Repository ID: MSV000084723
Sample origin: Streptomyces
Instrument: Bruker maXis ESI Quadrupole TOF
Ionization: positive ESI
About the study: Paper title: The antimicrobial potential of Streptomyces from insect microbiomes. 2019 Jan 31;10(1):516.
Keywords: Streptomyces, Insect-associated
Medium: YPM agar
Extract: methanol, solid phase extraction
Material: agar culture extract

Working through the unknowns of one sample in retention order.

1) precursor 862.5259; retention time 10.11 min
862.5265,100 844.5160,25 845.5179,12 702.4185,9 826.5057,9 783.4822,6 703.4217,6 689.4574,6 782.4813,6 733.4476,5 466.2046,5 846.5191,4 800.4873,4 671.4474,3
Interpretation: Losses from the precursor: H2O to 844.5160, 2 H2O to 826.5057.

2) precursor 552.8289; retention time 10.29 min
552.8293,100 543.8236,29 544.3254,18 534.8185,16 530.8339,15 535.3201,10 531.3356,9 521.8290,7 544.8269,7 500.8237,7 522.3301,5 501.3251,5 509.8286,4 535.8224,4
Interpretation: Likely inorganic or metal-containing ion. (p = 0.80)

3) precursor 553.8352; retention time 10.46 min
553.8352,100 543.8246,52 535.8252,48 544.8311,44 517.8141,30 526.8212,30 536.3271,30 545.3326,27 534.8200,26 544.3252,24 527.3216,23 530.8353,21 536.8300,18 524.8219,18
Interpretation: Losses from the precursor: H2O to 535.8252, 2 H2O to 517.8141.

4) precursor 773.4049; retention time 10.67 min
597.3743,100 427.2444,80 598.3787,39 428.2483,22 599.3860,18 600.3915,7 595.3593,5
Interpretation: Best ion formula, uncertain: C40H62NaO13+. (p = 0.66).
Peaks: 597.3743 = C34H54NaO7+ | 599.3860 = C32H55O10+

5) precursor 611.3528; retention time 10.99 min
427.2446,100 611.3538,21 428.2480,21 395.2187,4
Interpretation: Best ion formula, uncertain: C34H52NaO8+. (p = 0.56)

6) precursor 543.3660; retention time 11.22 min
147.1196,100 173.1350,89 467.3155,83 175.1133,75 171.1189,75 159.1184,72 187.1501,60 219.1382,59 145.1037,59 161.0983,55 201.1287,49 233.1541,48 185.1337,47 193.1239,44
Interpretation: Ion formula C33H51O6+; adduct and structure open. (p = 0.96).
Peaks: 159.1184 = C12H15+ | 161.0983 = C11H13O+ | 171.1189 = C13H15+ | 173.1350 = C13H17+ | 175.1133 = C12H15O+ | 185.1337 = C14H17+ | 187.1501 = C14H19+ | 193.1239 = C12H17O2+ | 201.1287 = C14H17O+ | 219.1382 = C14H19O2+ | 233.1541 = C15H21O2+ | 467.3155 = C30H43O4+

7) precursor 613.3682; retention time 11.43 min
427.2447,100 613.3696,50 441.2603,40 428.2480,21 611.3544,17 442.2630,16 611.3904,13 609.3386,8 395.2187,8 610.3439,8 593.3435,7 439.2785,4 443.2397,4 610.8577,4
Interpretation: Likely formula C34H54O8 ([M+Na]+, ion C34H54NaO8+). A better scan would help confirm this. (p = 0.89).
Peaks: 395.2187 = C23H32NaO4+ | 439.2785 = C26H40NaO4+ | 613.3696 = precursor

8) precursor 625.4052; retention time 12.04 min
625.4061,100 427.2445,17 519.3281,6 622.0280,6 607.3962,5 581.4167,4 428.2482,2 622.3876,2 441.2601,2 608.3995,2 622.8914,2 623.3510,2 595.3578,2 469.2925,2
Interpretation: Losses from the precursor: H2O to 607.3962, CO2 to 581.4167.
